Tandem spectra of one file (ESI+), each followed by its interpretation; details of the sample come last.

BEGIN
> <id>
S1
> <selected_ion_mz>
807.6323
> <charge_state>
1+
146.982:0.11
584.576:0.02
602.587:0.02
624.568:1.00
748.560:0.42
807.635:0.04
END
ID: A weak lead: SM 40:2;O2, C45H89N2O6P, [M+Na]+. Estimated probability 0.51. Retention 22.0 min.
Peak formulas, by exact mass: 807.635: precursor; 748.560: C42H80NNaO6P+ (C3H9N lost); 146.982: C2H5NaO4P+

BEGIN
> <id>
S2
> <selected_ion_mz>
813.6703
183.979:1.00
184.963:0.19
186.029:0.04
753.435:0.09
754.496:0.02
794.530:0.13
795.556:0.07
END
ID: A weak lead: SM 42:3;O2, C47H91N2O6P, [M+H]+. What was isolated is the M+2 isotope of that ion. Estimated probability 0.59. Retention 21.9 min.

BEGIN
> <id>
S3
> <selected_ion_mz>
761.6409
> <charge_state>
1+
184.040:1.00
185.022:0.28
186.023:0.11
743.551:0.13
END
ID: Tentative composition C43H88N2O6P+. What was isolated is the M+2 isotope of that ion. Retention 21.9 min.

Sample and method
Acquired on: LTQ Velos ETD
Run type: pooled QC
Method: LC-MS/MS lipidomics positive mode
Data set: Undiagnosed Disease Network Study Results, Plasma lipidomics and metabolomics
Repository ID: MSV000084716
